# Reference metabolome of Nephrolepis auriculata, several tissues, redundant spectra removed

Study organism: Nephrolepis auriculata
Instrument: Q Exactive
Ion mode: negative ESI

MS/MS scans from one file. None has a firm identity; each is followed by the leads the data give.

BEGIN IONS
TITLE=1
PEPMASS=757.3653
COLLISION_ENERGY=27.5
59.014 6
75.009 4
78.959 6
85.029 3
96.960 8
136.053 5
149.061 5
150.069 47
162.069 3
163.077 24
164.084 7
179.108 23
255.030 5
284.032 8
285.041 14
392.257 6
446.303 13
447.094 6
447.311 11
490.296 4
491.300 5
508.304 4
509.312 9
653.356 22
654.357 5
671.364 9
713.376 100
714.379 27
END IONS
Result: Best ion formula, uncertain: C37H57O16-. Likely class: Steroids and steroid derivatives. Estimated probability 0.86.
Peak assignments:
  59.014 C2H3O2-
  75.009 C2H3O3-
  149.061 C9H9O2-
  150.069 C9H10O2-•
  163.077 C10H11O2-
  179.108 C11H15O2-
  285.041 C15H9O6-
  509.312 C28H45O8-
  653.356 C34H53O12- loss of C3H4O4
  713.376 C36H57O14- loss of CO2

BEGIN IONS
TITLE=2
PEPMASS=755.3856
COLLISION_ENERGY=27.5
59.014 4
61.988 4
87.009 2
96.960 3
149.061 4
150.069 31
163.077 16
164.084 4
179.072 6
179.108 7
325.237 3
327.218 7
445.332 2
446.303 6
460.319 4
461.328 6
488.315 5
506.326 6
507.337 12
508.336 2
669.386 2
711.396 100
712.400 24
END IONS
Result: Ion C38H59O15-, likely [M-H]- of C38H60O15; structure open. Estimated probability 0.74.
Peak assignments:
  59.014 C2H3O2-
  149.061 C9H9O2-
  150.069 C9H10O2-•
  163.077 C10H11O2-
  179.072 C10H11O3-
  179.108 C11H15O2-
  327.218 C18H31O5-
  461.328 C28H45O5-
  711.396 C37H59O13- loss of CO2

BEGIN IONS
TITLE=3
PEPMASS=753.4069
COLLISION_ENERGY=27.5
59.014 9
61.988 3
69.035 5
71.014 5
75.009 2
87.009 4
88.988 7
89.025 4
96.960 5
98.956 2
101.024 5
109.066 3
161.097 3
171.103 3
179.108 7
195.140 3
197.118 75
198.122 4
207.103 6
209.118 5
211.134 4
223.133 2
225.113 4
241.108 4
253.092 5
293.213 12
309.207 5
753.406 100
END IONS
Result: Best ion formula, uncertain: C39H61O14-. Estimated probability 0.56.
Peak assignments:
  59.014 C2H3O2-
  69.035 C4H5O-
  71.014 C3H3O2-
  87.009 C3H3O3-
  88.988 C2HO4-
  89.025 C3H5O3-
  101.024 C4H5O3-
  171.103 C9H15O3-
  179.108 C11H15O2-
  195.140 C12H19O2-
  197.118 C11H17O3-
  207.103 C12H15O3-
  209.118 C12H17O3-
  211.134 C12H19O3-
  225.113 C12H17O4-
  241.108 C12H17O5-
  293.213 C18H29O3-
  753.406 C39H61O14- (precursor)

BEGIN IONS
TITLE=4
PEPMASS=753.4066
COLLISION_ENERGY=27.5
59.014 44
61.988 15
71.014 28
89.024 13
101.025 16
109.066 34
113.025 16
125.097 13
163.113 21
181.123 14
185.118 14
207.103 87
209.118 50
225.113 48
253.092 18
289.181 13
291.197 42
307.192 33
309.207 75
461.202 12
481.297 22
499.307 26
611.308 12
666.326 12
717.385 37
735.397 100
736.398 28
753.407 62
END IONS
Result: Best ion formula, uncertain: C39H61O14-. Estimated probability 0.77.
Peak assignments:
  59.014 C2H3O2-
  71.014 C3H3O2-
  89.024 C3H5O3-
  101.025 C4H5O3-
  109.066 C7H9O-
  113.025 C5H5O3-
  125.097 C8H13O-
  163.113 C11H15O-
  181.123 C11H17O2-
  185.118 C10H17O3-
  207.103 C12H15O3-
  209.118 C12H17O3-
  225.113 C12H17O4-
  289.181 C18H25O3-
  291.197 C18H27O3-
  307.192 C18H27O4-
  309.207 C18H29O4-
  481.297 C30H41O5-
  499.307 C30H43O6-
  611.308 C31H47O12- loss of C8H14O2
  666.326 C34H50O13-•
  735.397 C39H59O13- loss of H2O
  753.407 C39H61O14- (precursor)

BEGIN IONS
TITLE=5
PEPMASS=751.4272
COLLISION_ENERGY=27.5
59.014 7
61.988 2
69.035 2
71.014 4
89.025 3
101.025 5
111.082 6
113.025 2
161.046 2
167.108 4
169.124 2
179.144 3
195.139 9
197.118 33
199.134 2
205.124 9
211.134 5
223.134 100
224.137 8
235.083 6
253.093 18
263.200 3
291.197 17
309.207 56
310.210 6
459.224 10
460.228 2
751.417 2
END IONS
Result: Low-mass fragments fit 111.082 C7H11O-, 101.025 C4H5O3-, 59.014 C2H3O2-. No confident formula. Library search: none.

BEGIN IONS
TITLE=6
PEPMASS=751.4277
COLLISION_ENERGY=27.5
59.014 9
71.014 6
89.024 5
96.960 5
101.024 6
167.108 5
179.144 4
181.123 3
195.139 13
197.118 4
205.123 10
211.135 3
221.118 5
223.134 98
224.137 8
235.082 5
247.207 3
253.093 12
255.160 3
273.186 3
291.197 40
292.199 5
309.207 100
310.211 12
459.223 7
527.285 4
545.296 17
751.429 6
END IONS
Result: Low-mass fragments fit 101.024 C4H5O3-, 71.014 C3H3O2-, 59.014 C2H3O2-. No confident formula. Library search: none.

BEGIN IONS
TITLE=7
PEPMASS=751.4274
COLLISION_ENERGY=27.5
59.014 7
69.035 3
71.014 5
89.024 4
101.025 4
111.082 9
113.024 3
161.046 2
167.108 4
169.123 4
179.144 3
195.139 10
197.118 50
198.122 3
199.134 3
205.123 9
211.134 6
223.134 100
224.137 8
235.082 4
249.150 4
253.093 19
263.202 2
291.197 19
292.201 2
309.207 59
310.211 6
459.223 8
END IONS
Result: Low-mass fragments fit 111.082 C7H11O-, 71.014 C3H3O2-, 59.014 C2H3O2-. No confident formula. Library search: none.

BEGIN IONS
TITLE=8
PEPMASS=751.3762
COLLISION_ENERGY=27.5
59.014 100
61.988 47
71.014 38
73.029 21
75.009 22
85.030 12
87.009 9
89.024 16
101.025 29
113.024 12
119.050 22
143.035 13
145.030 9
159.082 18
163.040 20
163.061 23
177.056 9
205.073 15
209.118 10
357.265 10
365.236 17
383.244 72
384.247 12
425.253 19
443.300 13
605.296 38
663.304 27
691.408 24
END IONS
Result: Best ion formula, uncertain: C35H59O17-. Estimated probability 0.59.
Peak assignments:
  59.014 C2H3O2-
  71.014 C3H3O2-
  73.029 C3H5O2-
  75.009 C2H3O3-
  85.030 C4H5O2-
  87.009 C3H3O3-
  89.024 C3H5O3-
  101.025 C4H5O3-
  113.024 C5H5O3-
  119.050 C8H7O-
  143.035 C6H7O4-
  145.030 C9H5O2-
  159.082 C11H11O-
  163.040 C9H7O3-
  163.061 C6H11O5-
  177.056 C10H9O3-
  205.073 C8H13O6-
  209.118 C12H17O3-
  357.265 C20H37O5-
  383.244 C21H35O6-
  663.304 C34H47O13- loss of CH12O4

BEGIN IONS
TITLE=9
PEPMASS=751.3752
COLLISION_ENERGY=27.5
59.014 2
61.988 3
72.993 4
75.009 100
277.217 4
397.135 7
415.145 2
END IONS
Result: Low-mass fragments fit 75.009 C2H3O3-. Tentative formulas, best first: C40H55N4O8S- (score 0.11, explains 96%). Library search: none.

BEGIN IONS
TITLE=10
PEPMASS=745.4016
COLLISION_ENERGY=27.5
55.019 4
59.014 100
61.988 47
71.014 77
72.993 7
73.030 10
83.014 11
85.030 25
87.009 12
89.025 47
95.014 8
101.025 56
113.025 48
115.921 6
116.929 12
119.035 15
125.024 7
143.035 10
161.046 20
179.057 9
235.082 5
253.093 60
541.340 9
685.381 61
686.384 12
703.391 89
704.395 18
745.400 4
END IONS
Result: Best ion formula, uncertain: C37H61O15-. Estimated probability 0.72.
Peak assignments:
  59.014 C2H3O2-
  71.014 C3H3O2-
  72.993 C2HO3-
  73.030 C3H5O2-
  83.014 C4H3O2-
  85.030 C4H5O2-
  87.009 C3H3O3-
  89.025 C3H5O3-
  95.014 C5H3O2-
  101.025 C4H5O3-
  113.025 C5H5O3-
  119.035 C4H7O4-
  125.024 C6H5O3-
  143.035 C6H7O4-
  161.046 C6H9O5-
  179.057 C6H11O6-
  253.093 C9H17O8-
  541.340 C29H49O9-
  685.381 C35H57O13- loss of C2H4O2
  703.391 C35H59O14- loss of C2H2O
  745.400 C37H61O15- (precursor)

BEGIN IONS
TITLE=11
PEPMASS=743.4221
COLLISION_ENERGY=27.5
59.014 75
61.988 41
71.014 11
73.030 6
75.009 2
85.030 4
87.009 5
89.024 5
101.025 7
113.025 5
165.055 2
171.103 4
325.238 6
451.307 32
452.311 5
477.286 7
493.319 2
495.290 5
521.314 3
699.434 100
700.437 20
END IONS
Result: Best ion formula, uncertain: C38H63O14-. Estimated probability 0.58.
Peak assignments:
  59.014 C2H3O2-
  71.014 C3H3O2-
  73.030 C3H5O2-
  85.030 C4H5O2-
  87.009 C3H3O3-
  89.024 C3H5O3-
  101.025 C4H5O3-
  113.025 C5H5O3-
  451.307 C26H43O6-
  477.286 C27H41O7-
  699.434 C37H63O12- loss of CO2

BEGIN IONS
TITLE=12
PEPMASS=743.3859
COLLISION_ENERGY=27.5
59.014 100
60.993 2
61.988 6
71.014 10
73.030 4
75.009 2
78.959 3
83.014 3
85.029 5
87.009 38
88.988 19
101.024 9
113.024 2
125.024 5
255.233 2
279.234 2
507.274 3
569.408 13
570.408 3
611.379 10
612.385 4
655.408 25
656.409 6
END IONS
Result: Best ion formula, uncertain: C37H59O15-. Estimated probability 0.61.
Peak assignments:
  59.014 C2H3O2-
  71.014 C3H3O2-
  85.029 C4H5O2-
  87.009 C3H3O3-
  88.988 C2HO4-
  101.024 C4H5O3-
  125.024 C6H5O3-
  655.408 C35H59O11- loss of C2O4

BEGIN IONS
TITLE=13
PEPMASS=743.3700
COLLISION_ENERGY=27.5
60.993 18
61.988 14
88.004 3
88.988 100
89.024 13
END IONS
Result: Low-mass fragments fit 89.024 C3H5O3-. Tentative formulas, best first: C46H51N2O7- (score 0.26, explains 96%). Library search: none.

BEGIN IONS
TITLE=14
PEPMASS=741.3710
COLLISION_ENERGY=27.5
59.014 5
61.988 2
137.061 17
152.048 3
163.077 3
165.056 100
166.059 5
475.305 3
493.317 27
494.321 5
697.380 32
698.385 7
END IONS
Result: Best ion formula, uncertain: C37H57O15-. Estimated probability 0.51.
Peak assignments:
  59.014 C2H3O2-
  137.061 C8H9O2-
  165.056 C9H9O3-
  493.317 C28H45O7-

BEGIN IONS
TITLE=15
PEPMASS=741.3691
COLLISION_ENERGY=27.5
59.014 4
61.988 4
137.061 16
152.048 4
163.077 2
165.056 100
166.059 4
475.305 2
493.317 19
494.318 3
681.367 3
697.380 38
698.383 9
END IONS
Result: Best ion formula, uncertain: C37H57O15-. Estimated probability 0.51.
Peak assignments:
  59.014 C2H3O2-
  137.061 C8H9O2-
  165.056 C9H9O3-
  493.317 C28H45O7-

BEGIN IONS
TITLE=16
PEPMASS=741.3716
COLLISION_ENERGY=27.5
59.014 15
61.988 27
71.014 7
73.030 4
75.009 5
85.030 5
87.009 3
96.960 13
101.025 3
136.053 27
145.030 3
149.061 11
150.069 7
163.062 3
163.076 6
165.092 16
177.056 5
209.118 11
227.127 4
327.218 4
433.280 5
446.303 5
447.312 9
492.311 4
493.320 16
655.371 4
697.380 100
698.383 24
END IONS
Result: Ion formula C37H57O15-; adduct and structure open.

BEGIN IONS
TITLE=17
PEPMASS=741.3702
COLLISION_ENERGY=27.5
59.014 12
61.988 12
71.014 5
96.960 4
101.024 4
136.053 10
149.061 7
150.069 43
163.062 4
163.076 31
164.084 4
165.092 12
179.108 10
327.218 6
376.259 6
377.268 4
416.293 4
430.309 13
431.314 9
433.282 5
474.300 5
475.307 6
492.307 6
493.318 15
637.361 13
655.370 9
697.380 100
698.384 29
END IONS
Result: Ion formula C37H57O15-; adduct and structure open.

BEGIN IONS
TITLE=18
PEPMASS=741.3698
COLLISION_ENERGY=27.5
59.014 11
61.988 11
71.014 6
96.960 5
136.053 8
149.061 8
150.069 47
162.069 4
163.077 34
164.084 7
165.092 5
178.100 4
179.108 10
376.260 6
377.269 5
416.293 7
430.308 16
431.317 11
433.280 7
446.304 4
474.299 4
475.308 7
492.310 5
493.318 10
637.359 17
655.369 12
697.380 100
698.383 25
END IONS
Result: Ion formula C37H57O15-; adduct and structure open.

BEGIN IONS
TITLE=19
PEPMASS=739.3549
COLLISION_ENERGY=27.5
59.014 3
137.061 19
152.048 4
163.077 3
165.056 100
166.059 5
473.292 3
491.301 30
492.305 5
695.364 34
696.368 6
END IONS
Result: Ion C37H55O15-, likely [M-H]- of C37H56O15; structure open. Estimated probability 0.86.
Peak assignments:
  137.061 C8H9O2-
  165.056 C9H9O3-
